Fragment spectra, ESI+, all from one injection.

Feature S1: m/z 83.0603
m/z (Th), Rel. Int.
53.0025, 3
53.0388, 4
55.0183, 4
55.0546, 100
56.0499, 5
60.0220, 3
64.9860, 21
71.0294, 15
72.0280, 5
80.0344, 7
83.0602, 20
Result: The ion is C4H7N2+. A better scan would help confirm this. Elutes at 2.9 min.

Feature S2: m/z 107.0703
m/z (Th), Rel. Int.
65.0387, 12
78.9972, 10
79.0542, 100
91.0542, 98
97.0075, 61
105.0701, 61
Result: C4H11O3+; most likely C4H10O3 as [M+H]+. No structure assigned. Much of the strong signal is not assigned to this ion. Elutes at 3.0 min.

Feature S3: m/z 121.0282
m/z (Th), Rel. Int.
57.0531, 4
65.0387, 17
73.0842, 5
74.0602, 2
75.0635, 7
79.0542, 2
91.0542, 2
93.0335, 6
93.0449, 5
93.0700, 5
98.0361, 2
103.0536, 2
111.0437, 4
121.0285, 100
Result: The ion is C7H5O2+. Elutes at 2.7 min.

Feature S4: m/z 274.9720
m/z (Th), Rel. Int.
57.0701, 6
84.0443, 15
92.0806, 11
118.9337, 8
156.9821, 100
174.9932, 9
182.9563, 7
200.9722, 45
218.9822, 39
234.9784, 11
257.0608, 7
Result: Reads as inorganic or metal-containing ion. Estimated probability 0.80. Elutes at 3.1 min.

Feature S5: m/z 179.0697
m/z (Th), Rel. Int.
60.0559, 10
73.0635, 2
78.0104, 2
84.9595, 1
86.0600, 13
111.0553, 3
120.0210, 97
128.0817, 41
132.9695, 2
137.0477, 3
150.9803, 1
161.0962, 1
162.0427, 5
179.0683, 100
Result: Tentative composition C5H12ClN4O+. Estimated probability 0.60. Elutes at 2.8 min.
Assigned peaks: 179.0683 = C5H12ClN4O+ (precursor); 162.0427 = C5H9ClN3O+ loss of NH3; 128.0817 = C5H10N3O+ loss of H2ClN; 120.0210 = C4H7ClNO+ loss of CH5N3; 86.0600 = C4H8NO+ loss of CH4ClN3

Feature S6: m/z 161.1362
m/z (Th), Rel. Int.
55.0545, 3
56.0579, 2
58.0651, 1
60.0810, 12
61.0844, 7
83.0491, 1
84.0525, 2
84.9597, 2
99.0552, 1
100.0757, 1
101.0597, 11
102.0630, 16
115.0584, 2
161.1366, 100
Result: The ion is C8H18NO2+. What was isolated is the M+1 isotope of that ion. Elutes at 2.7 min.

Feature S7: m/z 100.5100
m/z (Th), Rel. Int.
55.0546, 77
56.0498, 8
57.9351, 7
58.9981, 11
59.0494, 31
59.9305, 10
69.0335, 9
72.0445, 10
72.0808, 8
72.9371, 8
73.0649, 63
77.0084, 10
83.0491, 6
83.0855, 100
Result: Formula: undetermined. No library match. Elutes at 2.9 min.

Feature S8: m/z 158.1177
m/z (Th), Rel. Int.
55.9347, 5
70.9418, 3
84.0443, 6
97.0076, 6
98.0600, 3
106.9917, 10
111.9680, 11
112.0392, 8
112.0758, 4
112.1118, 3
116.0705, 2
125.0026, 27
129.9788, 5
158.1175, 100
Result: Tentative composition C8H16NO2+. A better scan would help confirm this. Elutes at 2.9 min.

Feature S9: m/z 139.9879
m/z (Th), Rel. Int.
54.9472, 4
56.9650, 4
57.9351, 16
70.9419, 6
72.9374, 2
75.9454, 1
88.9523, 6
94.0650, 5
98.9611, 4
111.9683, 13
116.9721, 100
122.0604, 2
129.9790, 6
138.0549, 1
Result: Reads as inorganic or metal-containing ion. Estimated probability 0.80. Elutes at 3.1 min.

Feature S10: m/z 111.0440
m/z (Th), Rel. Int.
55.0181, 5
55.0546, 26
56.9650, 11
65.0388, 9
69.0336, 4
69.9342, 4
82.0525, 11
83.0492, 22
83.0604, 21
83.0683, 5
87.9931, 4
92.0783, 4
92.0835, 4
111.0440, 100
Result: The ion is C6H7O2+. A better scan would help confirm this. Elutes at 3.1 min.

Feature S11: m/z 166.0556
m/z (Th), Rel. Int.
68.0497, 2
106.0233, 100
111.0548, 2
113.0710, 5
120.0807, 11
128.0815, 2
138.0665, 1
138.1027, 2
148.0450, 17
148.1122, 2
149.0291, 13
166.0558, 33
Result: Losses from the precursor: NH3 to 149.0291, H2O to 148.0450. By mass alone: 120.0807 C8H10N+. Formula: undetermined. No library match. Elutes at 2.8 min.

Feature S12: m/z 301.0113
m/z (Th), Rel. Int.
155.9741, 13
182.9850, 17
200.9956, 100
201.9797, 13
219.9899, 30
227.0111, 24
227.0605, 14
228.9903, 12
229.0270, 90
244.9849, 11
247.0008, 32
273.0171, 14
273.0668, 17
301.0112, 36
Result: Losses from the precursor: CO to 273.0171, C2H2O3 to 227.0111. Formula: undetermined. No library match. Elutes at 3.2 min.

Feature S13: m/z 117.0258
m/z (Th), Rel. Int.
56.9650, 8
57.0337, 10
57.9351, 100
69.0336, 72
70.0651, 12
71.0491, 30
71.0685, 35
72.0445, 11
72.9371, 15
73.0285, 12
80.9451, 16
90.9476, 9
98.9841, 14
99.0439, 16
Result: By mass alone: 72.0445 C3H6NO+, 71.0491 C4H7O+, 69.0336 C4H5O+, 57.0337 C3H5O+. Formula: undetermined. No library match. Elutes at 3.1 min.

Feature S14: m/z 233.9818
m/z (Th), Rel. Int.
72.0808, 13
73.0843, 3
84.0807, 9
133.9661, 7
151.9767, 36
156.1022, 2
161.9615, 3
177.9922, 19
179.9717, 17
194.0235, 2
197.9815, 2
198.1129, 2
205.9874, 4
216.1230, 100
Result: Reads as metal adduct ion. Estimated probability 0.51. Elutes at 2.7 min.

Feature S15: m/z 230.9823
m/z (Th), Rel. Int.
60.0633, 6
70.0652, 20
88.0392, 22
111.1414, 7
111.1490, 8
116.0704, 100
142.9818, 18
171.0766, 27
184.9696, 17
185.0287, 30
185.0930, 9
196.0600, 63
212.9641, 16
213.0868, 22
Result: Formula: undetermined. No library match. Elutes at 2.7 min.

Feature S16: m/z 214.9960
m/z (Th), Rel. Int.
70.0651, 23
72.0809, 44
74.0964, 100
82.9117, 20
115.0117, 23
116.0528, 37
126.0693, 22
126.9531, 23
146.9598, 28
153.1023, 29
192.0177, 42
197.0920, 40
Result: Formula: undetermined. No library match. Elutes at 3.1 min.

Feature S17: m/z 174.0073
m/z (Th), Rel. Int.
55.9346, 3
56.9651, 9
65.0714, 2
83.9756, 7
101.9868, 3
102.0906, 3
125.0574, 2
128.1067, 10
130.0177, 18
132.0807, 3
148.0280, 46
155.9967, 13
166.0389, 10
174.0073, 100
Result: Probably not a sample metabolite as such: calcium adduct ion, CaC4H8NO4+. Estimated probability 0.55. Elutes at 3.1 min.

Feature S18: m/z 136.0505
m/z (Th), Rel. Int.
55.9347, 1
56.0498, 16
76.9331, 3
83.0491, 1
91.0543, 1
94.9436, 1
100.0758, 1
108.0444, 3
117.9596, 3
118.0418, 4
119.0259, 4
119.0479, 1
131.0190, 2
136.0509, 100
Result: C6H6N3O+; most likely C6H5N3O as [M+H]+. No structure assigned. Elutes at 2.7 min.

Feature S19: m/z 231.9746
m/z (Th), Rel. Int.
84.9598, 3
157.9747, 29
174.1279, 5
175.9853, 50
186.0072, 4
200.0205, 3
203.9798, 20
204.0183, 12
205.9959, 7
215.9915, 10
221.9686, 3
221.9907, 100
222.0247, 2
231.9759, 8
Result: Losses from the precursor: CO to 203.9798, C2H2O3 to 157.9747. Formula: undetermined. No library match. Elutes at 3.1 min.

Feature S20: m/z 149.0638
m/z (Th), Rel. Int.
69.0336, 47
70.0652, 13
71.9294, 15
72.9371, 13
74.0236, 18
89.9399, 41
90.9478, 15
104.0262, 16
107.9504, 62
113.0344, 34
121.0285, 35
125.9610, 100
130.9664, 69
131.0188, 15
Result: By mass alone: 70.0652 C4H8N+. Formula: undetermined. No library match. Elutes at 2.7 min.

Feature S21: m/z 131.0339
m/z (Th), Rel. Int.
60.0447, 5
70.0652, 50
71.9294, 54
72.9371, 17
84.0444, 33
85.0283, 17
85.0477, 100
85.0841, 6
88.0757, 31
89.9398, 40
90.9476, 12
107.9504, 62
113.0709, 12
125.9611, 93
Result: Losses from the precursor: CH2O2 to 85.0283. By mass alone: 85.0283 C4H5O2+. Formula: undetermined. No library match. Elutes at 2.8 min.

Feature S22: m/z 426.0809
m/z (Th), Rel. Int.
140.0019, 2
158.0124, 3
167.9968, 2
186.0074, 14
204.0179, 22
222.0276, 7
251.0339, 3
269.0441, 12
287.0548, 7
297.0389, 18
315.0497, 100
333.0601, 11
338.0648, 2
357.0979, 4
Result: Reads as metal adduct ion. Estimated probability 0.50. Elutes at 3.2 min.

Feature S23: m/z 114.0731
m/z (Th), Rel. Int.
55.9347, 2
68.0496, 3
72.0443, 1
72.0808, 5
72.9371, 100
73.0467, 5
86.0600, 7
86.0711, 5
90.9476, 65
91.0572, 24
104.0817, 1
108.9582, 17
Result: Formula: undetermined. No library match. Elutes at 3.1 min.

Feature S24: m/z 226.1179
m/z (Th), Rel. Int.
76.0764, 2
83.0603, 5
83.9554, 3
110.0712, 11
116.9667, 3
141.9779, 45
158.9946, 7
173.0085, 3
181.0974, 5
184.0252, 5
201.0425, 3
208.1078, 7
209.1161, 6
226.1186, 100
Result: Tentative composition C10H16N3O3+. A better scan would help confirm this. Elutes at 3.0 min.

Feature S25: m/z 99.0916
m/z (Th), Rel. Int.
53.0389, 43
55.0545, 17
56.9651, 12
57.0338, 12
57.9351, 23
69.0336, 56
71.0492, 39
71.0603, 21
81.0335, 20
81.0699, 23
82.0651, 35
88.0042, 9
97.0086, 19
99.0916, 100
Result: C5H11N2+; most likely C5H10N2 as [M+H]+. No structure assigned. Elutes at 3.0 min.

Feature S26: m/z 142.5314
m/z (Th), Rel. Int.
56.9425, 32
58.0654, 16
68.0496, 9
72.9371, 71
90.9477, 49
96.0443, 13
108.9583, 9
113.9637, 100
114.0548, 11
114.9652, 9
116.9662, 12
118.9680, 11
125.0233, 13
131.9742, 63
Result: Reads as inorganic or metal-containing ion. Estimated probability 0.80. Elutes at 2.9 min.

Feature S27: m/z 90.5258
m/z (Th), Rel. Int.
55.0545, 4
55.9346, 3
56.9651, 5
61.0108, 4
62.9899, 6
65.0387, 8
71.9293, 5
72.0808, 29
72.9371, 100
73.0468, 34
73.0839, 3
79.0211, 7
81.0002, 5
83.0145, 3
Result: Formula: undetermined. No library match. Elutes at 2.9 min.

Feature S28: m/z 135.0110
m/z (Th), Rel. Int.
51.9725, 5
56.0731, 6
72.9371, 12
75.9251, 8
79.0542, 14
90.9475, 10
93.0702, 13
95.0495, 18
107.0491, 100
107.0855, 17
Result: Formula: undetermined. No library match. Elutes at 3.0 min.

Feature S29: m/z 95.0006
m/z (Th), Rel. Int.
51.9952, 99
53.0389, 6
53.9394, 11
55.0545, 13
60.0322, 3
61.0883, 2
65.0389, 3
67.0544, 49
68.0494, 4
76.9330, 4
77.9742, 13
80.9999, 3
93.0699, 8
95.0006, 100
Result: Tentatively chlorourea, NC(=O)NCl (CH3ClN2O, [M+H]+). Class: Carboxylic acids and derivatives. Estimated probability 0.65. Elutes at 3.1 min.
Structure candidates for CH3ClN2O [M+H]+, most likely first: chlorourea, NC(=O)NCl, p=0.65; none of these, p=0.35
Assigned peaks: 95.0006 = CH4ClN2O+ (precursor); 77.9742 = CHClNO+ loss of NH3

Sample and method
Organism: Homo sapiens
Method: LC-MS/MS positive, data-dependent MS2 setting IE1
Material: serum (reference material SRM 909c)
Project: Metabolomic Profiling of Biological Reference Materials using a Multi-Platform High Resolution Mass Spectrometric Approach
